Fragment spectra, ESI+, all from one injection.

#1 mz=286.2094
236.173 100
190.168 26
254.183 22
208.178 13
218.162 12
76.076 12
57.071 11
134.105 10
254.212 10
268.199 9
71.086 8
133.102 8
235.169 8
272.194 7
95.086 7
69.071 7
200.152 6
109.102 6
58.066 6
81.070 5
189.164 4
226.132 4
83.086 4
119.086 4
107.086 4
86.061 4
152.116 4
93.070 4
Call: Ion formula probably C16H29O4+. The selected precursor is its M+1 isotope peak. It comes off at 10.0 min.

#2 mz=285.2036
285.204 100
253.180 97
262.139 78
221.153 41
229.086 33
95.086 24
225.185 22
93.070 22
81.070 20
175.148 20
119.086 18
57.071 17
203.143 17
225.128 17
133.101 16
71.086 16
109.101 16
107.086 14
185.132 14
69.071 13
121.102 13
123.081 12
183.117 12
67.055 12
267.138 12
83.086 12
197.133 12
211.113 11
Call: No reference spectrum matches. Formula: undetermined. Small ions: 83.086 C6H11+, 81.070 C6H9+, 71.086 C5H11+, 69.071 C5H9+, 67.055 C5H7+. It comes off at 9.3 min.

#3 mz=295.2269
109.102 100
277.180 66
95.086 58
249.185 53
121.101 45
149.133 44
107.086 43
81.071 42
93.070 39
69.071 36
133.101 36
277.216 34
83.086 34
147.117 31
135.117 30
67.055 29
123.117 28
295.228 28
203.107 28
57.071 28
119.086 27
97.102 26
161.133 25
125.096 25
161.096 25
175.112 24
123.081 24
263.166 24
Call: Likely formula C18H30O3 ([M+H]+, ion C18H31O3+). Confidence 0.71. It comes off at 9.4 min.
Annotated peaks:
  57.071 = C4H9+
  67.055 = C5H7+
  69.071 = C5H9+
  81.071 = C6H9+
  83.086 = C6H11+
  93.070 = C7H9+
  95.086 = C7H11+
  97.102 = C7H13+
  107.086 = C8H11+
  109.102 = C8H13+
  119.086 = C9H11+
  121.101 = C9H13+
  123.081 = C8H11O+
  123.117 = C9H15+
  125.096 = C8H13O+
  133.101 = C10H13+
  135.117 = C10H15+
  147.117 = C11H15+
  149.133 = C11H17+
  161.096 = C11H13O+
  161.133 = C12H17+
  249.185 = C16H25O2+ (C2H6O lost)
  277.216 = C18H29O2+ (H2O lost)
  295.228 = C18H31O3+ precursor

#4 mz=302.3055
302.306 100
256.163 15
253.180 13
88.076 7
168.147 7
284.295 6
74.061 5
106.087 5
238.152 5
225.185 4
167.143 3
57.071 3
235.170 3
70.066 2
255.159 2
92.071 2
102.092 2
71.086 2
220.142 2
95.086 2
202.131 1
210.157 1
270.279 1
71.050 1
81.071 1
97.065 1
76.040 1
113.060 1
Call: The ion is C18H40NO2+. It comes off at 9.7 min.

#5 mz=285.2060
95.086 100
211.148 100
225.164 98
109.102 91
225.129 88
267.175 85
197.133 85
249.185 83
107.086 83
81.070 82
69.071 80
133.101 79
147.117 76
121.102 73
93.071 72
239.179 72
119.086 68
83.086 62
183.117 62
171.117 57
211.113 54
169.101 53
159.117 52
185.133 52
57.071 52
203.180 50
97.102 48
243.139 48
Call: Ion formula probably C16H29O4+. Confidence 0.52. It comes off at 10.5 min.
Annotated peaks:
  57.071 = C4H9+
  69.071 = C5H9+
  81.070 = C6H9+
  83.086 = C6H11+
  93.071 = C7H9+
  95.086 = C7H11+
  97.102 = C7H13+
  107.086 = C8H11+
  109.102 = C8H13+
  119.086 = C9H11+
  121.102 = C9H13+
  133.101 = C10H13+
  147.117 = C11H15+
  169.101 = C13H13+
  171.117 = C13H15+
  183.117 = C14H15+
  185.133 = C14H17+
  197.133 = C15H17+ (CH12O4 lost)
  203.180 = C15H23+ (CH6O4 lost)
  249.185 = C16H25O2+ (2 H2O lost)

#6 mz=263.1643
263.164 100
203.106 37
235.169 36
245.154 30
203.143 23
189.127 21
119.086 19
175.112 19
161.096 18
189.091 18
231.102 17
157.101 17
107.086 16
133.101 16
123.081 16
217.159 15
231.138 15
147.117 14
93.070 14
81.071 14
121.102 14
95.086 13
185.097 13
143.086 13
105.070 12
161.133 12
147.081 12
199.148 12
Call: The ion is C16H23O3+. Confidence 1.00. It comes off at 8.9 min.
Annotated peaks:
  81.071 = C6H9+
  93.070 = C7H9+
  95.086 = C7H11+
  105.070 = C8H9+
  107.086 = C8H11+
  119.086 = C9H11+
  121.102 = C9H13+
  123.081 = C8H11O+
  133.101 = C10H13+
  143.086 = C11H11+
  147.081 = C10H11O+
  147.117 = C11H15+
  157.101 = C12H13+
  161.096 = C11H13O+
  161.133 = C12H17+
  175.112 = C12H15O+ (C4H8O2 lost)
  185.097 = C13H13O+ (C3H10O2 lost)
  189.091 = C12H13O2+ (C4H10O lost)
  189.127 = C13H17O+ (C3H6O2 lost)
  199.148 = C15H19+ (CH2O2 + H2O lost)
  203.143 = C14H19O+ (C2H4O2 lost)
  217.159 = C15H21O+ (CH2O2 lost)
  231.138 = C15H19O2+ (CH4O lost)
  235.169 = C15H23O2+ (CO lost)
  245.154 = C16H21O2+ (H2O lost)
  263.164 = C16H23O3+ precursor

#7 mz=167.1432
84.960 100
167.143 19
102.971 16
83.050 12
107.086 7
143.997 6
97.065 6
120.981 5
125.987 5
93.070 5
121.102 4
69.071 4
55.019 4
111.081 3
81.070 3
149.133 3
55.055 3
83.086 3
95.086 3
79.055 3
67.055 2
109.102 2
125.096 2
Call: The ion is C11H19O+. Much of the strong signal is not assigned to this ion. It comes off at 9.5 min.

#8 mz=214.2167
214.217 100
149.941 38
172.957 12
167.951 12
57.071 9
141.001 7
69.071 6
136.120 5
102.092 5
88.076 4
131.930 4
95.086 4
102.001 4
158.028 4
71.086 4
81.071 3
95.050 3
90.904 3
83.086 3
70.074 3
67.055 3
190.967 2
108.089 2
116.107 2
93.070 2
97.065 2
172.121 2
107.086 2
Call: Ion formula probably C13H28NO+. It comes off at 10.3 min.

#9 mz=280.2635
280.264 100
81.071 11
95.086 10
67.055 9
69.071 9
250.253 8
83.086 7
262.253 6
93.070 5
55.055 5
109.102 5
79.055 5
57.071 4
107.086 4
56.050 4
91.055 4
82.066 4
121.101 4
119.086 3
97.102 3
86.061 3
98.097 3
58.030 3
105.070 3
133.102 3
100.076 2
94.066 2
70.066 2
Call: A weak lead: SPB 18:2;O2, C18H35NO2, [M+H-H2O]+. Confidence 0.66. It comes off at 9.5 min.
Annotated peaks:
  55.055 = C4H7+
  56.050 = C3H6N+
  57.071 = C4H9+
  58.030 = C2H4NO+
  67.055 = C5H7+
  69.071 = C5H9+
  70.066 = C4H8N+
  79.055 = C6H7+
  81.071 = C6H9+
  82.066 = C5H8N+
  83.086 = C6H11+
  86.061 = C4H8NO+
  91.055 = C7H7+
  93.070 = C7H9+
  94.066 = C6H8N+
  95.086 = C7H11+
  97.102 = C7H13+
  98.097 = C6H12N+
  100.076 = C5H10NO+
  105.070 = C8H9+
  107.086 = C8H11+
  109.102 = C8H13+
  119.086 = C9H11+
  121.101 = C9H13+
  133.102 = C10H13+
  250.253 = C17H32N+ (CH2O lost)
  280.264 = C18H34NO+ precursor

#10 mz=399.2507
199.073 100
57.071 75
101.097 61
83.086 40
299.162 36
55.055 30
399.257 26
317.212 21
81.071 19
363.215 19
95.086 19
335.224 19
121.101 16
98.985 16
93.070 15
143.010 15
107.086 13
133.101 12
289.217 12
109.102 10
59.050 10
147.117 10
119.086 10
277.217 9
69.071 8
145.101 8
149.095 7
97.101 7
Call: Tentatively Tri(butoxyethyl)phosphate, CCCCOCCOP(=O)(OCCOCCCC)OCCOCCCC (C18H39O7P, [M+H]+). Confidence 0.66. It comes off at 10.5 min.
Annotated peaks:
  55.055 = C4H7+
  57.071 = C4H9+
  59.050 = C3H7O+
  69.071 = C5H9+
  81.071 = C6H9+
  83.086 = C6H11+
  93.070 = C7H9+
  95.086 = C7H11+
  97.101 = C7H13+
  98.985 = H4O4P+
  101.097 = C6H13O+
  107.086 = C8H11+
  109.102 = C8H13+
  119.086 = C9H11+
  121.101 = C9H13+
  133.101 = C10H13+
  143.010 = C2H8O5P+
  145.101 = C11H13+
  147.117 = C11H15+
  199.073 = C6H16O5P+
  299.162 = C12H28O6P+
  399.257 = C18H40O7P+ precursor
Possible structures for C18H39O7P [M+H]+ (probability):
  0.66 Tri(butoxyethyl)phosphate, CCCCOCCOP(=O)(OCCOCCCC)OCCOCCCC
  0.03 tris[2-(2-methylpropoxy)ethyl] phosphate, CC(C)COCCOP(=O)(OCCOCC(C)C)OCCOCC(C)C
  0.03 tris(2-butan-2-yloxyethyl) phosphate, CCC(C)OCCOP(=O)(OCCOC(C)CC)OCCOC(C)CC
  0.28 other

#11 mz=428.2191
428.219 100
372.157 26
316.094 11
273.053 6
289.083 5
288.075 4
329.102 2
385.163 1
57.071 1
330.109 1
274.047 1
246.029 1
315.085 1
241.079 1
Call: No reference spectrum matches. Ranked ion formulas (unconfirmed): C23H30N3O5+ 0.09. Precursor loses C4H8 to 372.157. It comes off at 9.9 min.

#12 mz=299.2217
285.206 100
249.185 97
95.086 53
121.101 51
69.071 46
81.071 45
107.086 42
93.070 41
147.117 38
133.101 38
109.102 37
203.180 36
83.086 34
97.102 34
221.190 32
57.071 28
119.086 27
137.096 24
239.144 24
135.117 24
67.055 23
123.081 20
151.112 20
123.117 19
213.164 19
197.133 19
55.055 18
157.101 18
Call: The ion is C17H31O4+. Confidence 1.00. It comes off at 10.5 min.
Annotated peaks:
  55.055 = C4H7+
  57.071 = C4H9+
  67.055 = C5H7+
  69.071 = C5H9+
  81.071 = C6H9+
  83.086 = C6H11+
  93.070 = C7H9+
  95.086 = C7H11+
  97.102 = C7H13+
  107.086 = C8H11+
  109.102 = C8H13+
  119.086 = C9H11+
  121.101 = C9H13+
  123.081 = C8H11O+
  123.117 = C9H15+
  133.101 = C10H13+
  135.117 = C10H15+
  137.096 = C9H13O+
  147.117 = C11H15+
  151.112 = C10H15O+
  157.101 = C12H13+
  197.133 = C15H17+
  203.180 = C15H23+ (C2H8O4 lost)
  213.164 = C16H21+ (CH10O4 lost)
  221.190 = C15H25O+ (C2H6O3 lost)
  249.185 = C16H25O2+ (CH6O2 lost)

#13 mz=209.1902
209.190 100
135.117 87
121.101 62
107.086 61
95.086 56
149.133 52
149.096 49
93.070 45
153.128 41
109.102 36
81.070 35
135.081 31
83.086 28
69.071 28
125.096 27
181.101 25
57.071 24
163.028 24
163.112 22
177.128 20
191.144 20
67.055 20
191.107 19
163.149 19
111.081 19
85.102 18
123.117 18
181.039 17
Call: Likely formula C14H24O ([M+H]+, ion C14H25O+). Confidence 0.72. It comes off at 9.2 min.
Annotated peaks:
  57.071 = C4H9+
  67.055 = C5H7+
  69.071 = C5H9+
  81.070 = C6H9+
  83.086 = C6H11+
  85.102 = C6H13+
  93.070 = C7H9+
  95.086 = C7H11+
  107.086 = C8H11+
  109.102 = C8H13+
  111.081 = C7H11O+ (C7H14 lost)
  121.101 = C9H13+ (C5H12O lost)
  123.117 = C9H15+ (C5H10O lost)
  125.096 = C8H13O+ (C6H12 lost)
  135.117 = C10H15+ (C4H10O lost)
  149.133 = C11H17+ (C3H8O lost)
  153.128 = C10H17O+ (C4H8 lost)
  163.149 = C12H19+ (C2H6O lost)
  209.190 = C14H25O+ precursor

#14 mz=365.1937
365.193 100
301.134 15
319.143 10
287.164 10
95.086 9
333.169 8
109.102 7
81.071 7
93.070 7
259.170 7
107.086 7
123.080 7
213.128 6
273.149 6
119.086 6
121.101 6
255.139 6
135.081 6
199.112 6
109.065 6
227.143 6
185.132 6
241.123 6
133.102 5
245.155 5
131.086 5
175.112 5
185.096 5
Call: Ion formula probably C18H30NaO6+. Confidence 0.58. It comes off at 9.3 min.
Annotated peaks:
  81.071 = C6H9+
  93.070 = C7H9+
  95.086 = C7H11+
  107.086 = C8H11+
  109.065 = C7H9O+
  109.102 = C8H13+
  119.086 = C9H11+
  121.101 = C9H13+
  123.080 = C8H11O+
  131.086 = C10H11+
  133.102 = C10H13+
  135.081 = C9H11O+
  175.112 = C12H15O+
  185.096 = C13H13O+
  199.112 = C14H15O+
  213.128 = C15H17O+
  227.143 = C16H19O+
  241.123 = C16H17O2+
  245.155 = C16H21O2+
  255.139 = C17H19O2+
  259.170 = C17H23O2+
  273.149 = C17H21O3+ (CH9NaO3 lost)
  287.164 = C18H23O3+ (H7NaO3 lost)
  333.169 = C17H26NaO5+ (CH4O lost)
  365.193 = C18H30NaO6+ precursor

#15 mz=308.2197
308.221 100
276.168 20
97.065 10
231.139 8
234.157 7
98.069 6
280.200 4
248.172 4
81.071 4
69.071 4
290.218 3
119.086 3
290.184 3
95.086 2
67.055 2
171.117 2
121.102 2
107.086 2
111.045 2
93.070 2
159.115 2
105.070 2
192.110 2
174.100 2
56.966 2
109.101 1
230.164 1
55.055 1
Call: The ion is C16H31NNaO3+. Another ion of the same compound would help confirm this. It comes off at 9.9 min.

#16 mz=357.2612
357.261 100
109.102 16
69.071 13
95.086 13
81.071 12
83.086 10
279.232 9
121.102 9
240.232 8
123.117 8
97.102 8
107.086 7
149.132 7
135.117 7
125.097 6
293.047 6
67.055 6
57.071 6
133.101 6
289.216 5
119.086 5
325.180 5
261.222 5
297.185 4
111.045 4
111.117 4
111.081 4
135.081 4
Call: [M+Na]+ of C18H38O5; a weak lead is 2-[2-[2-(2-decoxyethoxy)ethoxy]ethoxy]ethanol, CCCCCCCCCCOCCOCCOCCOCCO or something close to it. Another ion of the same compound would help confirm this. Confidence 0.61. It comes off at 10.3 min.
Annotated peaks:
  57.071 = C4H9+
  67.055 = C5H7+
  69.071 = C5H9+
  81.071 = C6H9+
  83.086 = C6H11+
  95.086 = C7H11+
  97.102 = C7H13+
  107.086 = C8H11+
  109.102 = C8H13+
  111.045 = C6H7O2+
  111.081 = C7H11O+
  111.117 = C8H15+
  119.086 = C9H11+
  121.102 = C9H13+
  123.117 = C9H15+
  125.097 = C8H13O+
  133.101 = C10H13+
  135.081 = C9H11O+
  135.117 = C10H15+
  149.132 = C11H17+
  261.222 = C18H29O+ (H9NaO4 lost)
  279.232 = C18H31O2+ (H7NaO3 lost)
  357.261 = C18H38NaO5+ precursor

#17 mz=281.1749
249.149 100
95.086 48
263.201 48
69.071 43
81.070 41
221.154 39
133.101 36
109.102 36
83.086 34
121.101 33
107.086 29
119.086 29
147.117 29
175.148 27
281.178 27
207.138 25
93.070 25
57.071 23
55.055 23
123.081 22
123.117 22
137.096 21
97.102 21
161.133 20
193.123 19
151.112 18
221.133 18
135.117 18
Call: Likely formula C16H24O4 ([M+H]+, ion C16H25O4+). Confidence 0.83. It comes off at 9.7 min.
Annotated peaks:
  55.055 = C4H7+
  57.071 = C4H9+
  69.071 = C5H9+
  81.070 = C6H9+
  83.086 = C6H11+
  93.070 = C7H9+
  95.086 = C7H11+
  97.102 = C7H13+
  107.086 = C8H11+
  109.102 = C8H13+
  119.086 = C9H11+
  121.101 = C9H13+
  123.081 = C8H11O+
  123.117 = C9H15+
  133.101 = C10H13+
  135.117 = C10H15+
  137.096 = C9H13O+
  147.117 = C11H15+
  151.112 = C10H15O+
  161.133 = C12H17+
  175.148 = C13H19+
  193.123 = C12H17O2+ (C4H8O2 lost)
  207.138 = C13H19O2+ (C3H6O2 lost)
  221.154 = C14H21O2+ (C2H4O2 lost)
  249.149 = C15H21O3+ (CH4O lost)
  281.178 = C16H25O4+ precursor

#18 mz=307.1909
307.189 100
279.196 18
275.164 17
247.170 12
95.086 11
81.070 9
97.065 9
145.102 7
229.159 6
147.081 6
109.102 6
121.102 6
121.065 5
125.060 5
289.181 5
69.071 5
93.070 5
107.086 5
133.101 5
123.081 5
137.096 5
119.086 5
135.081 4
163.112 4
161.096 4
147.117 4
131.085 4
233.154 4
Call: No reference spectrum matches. Formula: undetermined. Precursor loses H2O to 289.181, CO to 279.196, CH4O to 275.164, C2H4O2 to 247.170. Small ions: 163.112 C11H15O+, 161.096 C11H13O+, 147.117 C11H15+, 147.081 C10H11O+, 145.102 C11H13+, 137.096 C9H13O+, 135.081 C9H11O+, 133.101 C10H13+, 125.060 C7H9O2+, 123.081 C8H11O+, 121.102 C9H13+, 121.065 C8H9O+, 119.086 C9H11+, 109.102 C8H13+, 107.086 C8H11+, 97.065 C6H9O+, 95.086 C7H11+, 93.070 C7H9+, 81.070 C6H9+, 69.071 C5H9+. It comes off at 9.9 min.

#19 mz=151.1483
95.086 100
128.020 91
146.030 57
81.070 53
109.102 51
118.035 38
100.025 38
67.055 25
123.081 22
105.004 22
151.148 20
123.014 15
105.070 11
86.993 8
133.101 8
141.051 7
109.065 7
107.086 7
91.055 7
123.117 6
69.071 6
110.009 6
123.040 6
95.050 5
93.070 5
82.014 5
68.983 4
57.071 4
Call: The ion is C11H19+. It comes off at 9.7 min.

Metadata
Source given for the study: environmental samples
Study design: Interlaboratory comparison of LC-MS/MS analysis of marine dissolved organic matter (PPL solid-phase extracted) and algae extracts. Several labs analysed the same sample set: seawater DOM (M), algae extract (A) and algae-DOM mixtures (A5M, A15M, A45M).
This injection: method: laboratory 7; material: marine dissolved organic matter, PPL extract; extract: PPL solid-phase extraction
Dataset: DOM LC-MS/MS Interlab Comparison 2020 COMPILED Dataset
